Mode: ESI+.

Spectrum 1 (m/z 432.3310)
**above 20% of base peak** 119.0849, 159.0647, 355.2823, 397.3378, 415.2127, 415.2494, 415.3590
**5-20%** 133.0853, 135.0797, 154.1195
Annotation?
By mass alone: 119.0849 C9H11+. No confident formula. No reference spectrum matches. Retention time: 3.8 min.

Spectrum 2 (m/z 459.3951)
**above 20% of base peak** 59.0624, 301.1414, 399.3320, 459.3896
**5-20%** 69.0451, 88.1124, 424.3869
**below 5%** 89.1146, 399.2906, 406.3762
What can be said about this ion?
By mass alone: 88.1124 C5H14N+, 69.0451 C3H5N2+. No confident formula. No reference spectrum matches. Retention time: 4.2 min.

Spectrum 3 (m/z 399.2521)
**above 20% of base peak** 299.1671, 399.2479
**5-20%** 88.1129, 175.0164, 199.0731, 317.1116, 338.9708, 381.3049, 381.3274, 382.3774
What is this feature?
Ion formula probably C18H40O7P+. Retention time: 4.3 min.

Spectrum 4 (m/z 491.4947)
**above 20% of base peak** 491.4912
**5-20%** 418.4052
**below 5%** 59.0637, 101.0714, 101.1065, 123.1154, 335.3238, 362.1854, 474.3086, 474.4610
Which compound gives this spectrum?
By mass alone: 101.1065 C5H13N2+, 101.0714 C4H9N2O+. No confident formula. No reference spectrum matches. Retention time: 4.9 min.

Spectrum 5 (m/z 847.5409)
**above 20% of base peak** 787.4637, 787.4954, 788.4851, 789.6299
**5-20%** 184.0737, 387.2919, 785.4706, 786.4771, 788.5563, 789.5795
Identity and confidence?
Ion formula probably C48H78O10P+. What was isolated is the M+2 isotope of that ion. Retention time: 5.0 min.

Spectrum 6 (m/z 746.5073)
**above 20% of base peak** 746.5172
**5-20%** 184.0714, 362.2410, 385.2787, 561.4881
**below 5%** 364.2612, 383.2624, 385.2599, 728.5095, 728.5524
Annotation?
Tentative formulas, best first: C41H74NNaO7P+ 0.08. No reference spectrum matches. Retention time: 5.3 min.

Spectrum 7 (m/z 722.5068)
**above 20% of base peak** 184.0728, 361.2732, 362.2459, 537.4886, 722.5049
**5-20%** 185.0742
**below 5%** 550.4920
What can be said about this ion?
Ion formula probably C41H73NO7P+. Retention time: 5.4 min.
Assigned peaks: 722.5049 = precursor; 537.4886 = C34H65O4+; 361.2732 = C23H37O3+; 184.0728 = C5H15NO4P+

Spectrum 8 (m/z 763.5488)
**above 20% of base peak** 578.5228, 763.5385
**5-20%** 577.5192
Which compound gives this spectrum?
Ion formula probably C40H78N2O9P+. What was isolated is the M+2 isotope of that ion. Retention time: 6.1 min.

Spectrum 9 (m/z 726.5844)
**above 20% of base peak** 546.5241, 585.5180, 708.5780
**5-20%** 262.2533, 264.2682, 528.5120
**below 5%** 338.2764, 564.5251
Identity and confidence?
Probably HexCer 36:2;O2, C42H79NO8, as [M+H]+. Retention time: 6.3 min.
Assigned peaks: 708.5780 = C42H78NO7+ (H2O lost); 546.5241 = C36H68NO2+; 528.5120 = C36H66NO+; 264.2682 = C18H34N+; 262.2533 = C18H32N+

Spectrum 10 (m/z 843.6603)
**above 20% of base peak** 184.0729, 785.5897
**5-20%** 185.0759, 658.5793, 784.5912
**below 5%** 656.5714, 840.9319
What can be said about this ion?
Ion formula probably C47H92N2O8P+. Retention time: 6.4 min.
Assigned peaks: 785.5897 = C44H84NO8P+•; 184.0729 = C5H15NO4P+

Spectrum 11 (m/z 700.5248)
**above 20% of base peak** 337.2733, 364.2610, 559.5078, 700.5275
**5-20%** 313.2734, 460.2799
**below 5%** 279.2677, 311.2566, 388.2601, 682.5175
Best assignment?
A weak lead: PE O-34:3, C39H74NO7P, [M+H]+. Retention time: 6.7 min.
Assigned peaks: 700.5275 = precursor; 682.5175 = C39H73NO6P+ (H2O lost); 559.5078 = C37H67O3+; 460.2799 = C23H43NO6P+; 388.2601 = C20H39NO4P+; 364.2610 = C18H39NO4P+; 337.2733 = C21H37O3+; 313.2734 = C19H37O3+; 311.2566 = C19H35O3+; 279.2677 = C19H35O+

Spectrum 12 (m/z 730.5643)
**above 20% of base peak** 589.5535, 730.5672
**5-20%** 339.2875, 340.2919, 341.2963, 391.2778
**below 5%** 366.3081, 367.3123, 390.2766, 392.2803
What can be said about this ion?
Ion formula probably C41H79NO7P+. What was isolated is the M+2 isotope of that ion. Retention time: 7.2 min.

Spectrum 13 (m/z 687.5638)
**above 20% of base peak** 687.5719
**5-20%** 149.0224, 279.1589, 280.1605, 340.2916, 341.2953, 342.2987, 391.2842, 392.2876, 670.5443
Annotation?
No confident formula. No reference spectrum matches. Retention time: 7.5 min.

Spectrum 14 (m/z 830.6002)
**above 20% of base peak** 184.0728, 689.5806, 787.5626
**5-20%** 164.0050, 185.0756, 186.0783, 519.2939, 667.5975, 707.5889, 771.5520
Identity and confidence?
Ion formula probably C47H86NNaO7P+. This ion alone may not settle the call. Retention time: 8.0 min.
Assigned peaks: 787.5626 = C45H81NaO7P+ (C2H5N lost); 771.5520 = C44H79NNaO6P+•; 689.5806 = C45H78NaO3+

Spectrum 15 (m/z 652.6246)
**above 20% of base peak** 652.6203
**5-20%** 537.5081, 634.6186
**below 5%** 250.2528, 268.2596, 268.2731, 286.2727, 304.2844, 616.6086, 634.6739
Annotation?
The ion is C41H82NO4+. Retention time: 8.1 min.

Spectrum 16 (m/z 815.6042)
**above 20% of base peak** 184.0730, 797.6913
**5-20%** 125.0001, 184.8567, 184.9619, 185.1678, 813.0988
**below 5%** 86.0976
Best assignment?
Probably SM 43:8;O2, C48H83N2O6P, as [M+H]+. Retention time: 8.1 min.
Assigned peaks: 184.0730 = C5H15NO4P+; 125.0001 = C2H6O4P+

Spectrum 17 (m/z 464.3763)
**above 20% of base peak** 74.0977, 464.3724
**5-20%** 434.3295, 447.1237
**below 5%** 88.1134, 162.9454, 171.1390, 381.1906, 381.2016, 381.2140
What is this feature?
Ion formula probably C28H50NO4+. A better scan would help confirm this. Retention time: 8.2 min.

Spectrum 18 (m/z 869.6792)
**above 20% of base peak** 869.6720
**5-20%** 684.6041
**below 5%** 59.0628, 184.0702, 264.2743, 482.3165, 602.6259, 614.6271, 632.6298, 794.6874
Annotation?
Ion formula probably C49H94N2O8P+. This ion alone may not settle the call. Retention time: 8.3 min.

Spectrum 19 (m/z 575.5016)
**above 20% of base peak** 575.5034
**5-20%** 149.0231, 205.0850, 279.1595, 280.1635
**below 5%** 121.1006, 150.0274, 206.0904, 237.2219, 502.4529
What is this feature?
Tentative formulas, best first: C35H68NaO4+ 0.13. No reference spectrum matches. Retention time: 9.1 min.

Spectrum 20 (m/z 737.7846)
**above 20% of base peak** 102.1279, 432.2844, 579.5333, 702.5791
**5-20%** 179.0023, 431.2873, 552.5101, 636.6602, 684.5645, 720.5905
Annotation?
By mass alone: 102.1279 C6H16N+. No confident formula. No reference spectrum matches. Retention time: 9.3 min.

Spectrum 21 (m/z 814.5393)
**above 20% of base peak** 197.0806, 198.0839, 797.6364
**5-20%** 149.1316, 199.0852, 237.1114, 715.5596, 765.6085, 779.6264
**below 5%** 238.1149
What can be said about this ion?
Ion formula probably C47H77NO8P+. Retention time: 9.5 min.

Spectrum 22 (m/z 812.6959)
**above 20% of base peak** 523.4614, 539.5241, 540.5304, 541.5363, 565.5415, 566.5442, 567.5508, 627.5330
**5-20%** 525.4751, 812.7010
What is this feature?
A weak lead: HexCer 42:0;O3, C48H95NO9, [M+H-H2O]+. Retention time: 10.0 min.

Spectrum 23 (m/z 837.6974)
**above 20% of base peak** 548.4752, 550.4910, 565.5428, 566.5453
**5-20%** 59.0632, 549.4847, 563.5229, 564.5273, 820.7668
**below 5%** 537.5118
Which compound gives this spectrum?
Ion formula probably C52H94NaO6+. This ion alone may not settle the call. Retention time: 10.0 min.

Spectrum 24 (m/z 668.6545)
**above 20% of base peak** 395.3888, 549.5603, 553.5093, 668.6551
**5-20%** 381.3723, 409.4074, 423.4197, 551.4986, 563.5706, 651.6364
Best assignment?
[M+NH4]+ of C42H82O4; a weak lead is 1-O-pentadecan-7-yl 12-O-pentadecan-8-yl dodecanedioate, CCCCCCCCC(CCCCCC)OC(=O)CCCCCCCCCCC(=O)OC(CCCCCCC)CCCCCCC or something close to it. Retention time: 10.1 min.
Assigned peaks: 668.6551 = precursor; 549.5603 = C37H73O2+; 423.4197 = C28H55O2+; 395.3888 = C26H51O2+; 381.3723 = C25H49O2+

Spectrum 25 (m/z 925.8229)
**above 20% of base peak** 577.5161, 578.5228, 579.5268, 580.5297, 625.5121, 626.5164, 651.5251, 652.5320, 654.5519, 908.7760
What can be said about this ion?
Ion formula probably C60H109O6+. This ion alone may not settle the call. Retention time: 10.3 min.

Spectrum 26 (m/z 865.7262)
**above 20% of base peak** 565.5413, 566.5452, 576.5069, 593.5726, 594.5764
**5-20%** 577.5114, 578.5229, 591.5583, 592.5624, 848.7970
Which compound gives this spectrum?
The ion is C54H98NaO6+. This ion alone may not settle the call. Retention time: 10.3 min.

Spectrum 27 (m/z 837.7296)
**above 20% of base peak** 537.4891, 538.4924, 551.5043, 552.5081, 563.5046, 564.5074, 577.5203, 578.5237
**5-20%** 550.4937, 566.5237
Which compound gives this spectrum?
Ion formula probably C53H98NaO5+. Retention time: 10.5 min.
Assigned peaks: 577.5203 = C37H69O4+; 563.5046 = C36H67O4+; 551.5043 = C35H67O4+; 537.4891 = C34H65O4+

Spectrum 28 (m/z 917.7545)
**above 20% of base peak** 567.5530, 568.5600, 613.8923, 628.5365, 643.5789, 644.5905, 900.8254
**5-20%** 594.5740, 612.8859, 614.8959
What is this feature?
Ion formula probably C58H102NaO6+. This ion alone may not settle the call. Retention time: 10.5 min.

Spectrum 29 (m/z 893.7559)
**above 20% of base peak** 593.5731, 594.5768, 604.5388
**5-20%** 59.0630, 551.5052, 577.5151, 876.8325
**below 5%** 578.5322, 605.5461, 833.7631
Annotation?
The ion is C56H102NaO6+. This ion alone may not settle the call. Retention time: 10.5 min.

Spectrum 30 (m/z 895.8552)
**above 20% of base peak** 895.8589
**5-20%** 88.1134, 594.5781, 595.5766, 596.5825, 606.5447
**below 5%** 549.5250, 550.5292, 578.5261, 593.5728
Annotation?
Ion formula probably C56H112NO6+. What was isolated is the M+1 isotope of that ion. Retention time: 10.5 min.

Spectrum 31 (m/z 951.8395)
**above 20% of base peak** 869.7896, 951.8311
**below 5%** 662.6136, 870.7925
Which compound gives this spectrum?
Ion formula probably C60H112NaO6+. Retention time: 11.2 min.
Assigned peaks: 951.8311 = precursor; 869.7896 = C55H106NaO5+ (C5H6O lost)

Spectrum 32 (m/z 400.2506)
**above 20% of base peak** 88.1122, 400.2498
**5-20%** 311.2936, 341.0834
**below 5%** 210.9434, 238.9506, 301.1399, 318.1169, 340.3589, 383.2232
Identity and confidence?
By mass alone: 88.1122 C5H14N+. Tentative formulas, best first: C21H38NO4S+ 0.26. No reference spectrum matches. Retention time: 12.5 min.

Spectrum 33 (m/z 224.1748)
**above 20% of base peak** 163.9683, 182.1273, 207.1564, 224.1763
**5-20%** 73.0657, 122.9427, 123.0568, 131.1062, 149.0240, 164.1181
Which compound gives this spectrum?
Precursor loses C3H6 to 182.1273. By mass alone: 73.0657 C4H9O+. No confident formula. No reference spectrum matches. Retention time: 12.5 min.

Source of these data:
Organism or sample type: Mus musculus
Method: QTOF positive mode
Material: macrophages
Treatment: adipocyte conditioned medium, palmitate + oleate
Genotype: RAGE knockout
Project: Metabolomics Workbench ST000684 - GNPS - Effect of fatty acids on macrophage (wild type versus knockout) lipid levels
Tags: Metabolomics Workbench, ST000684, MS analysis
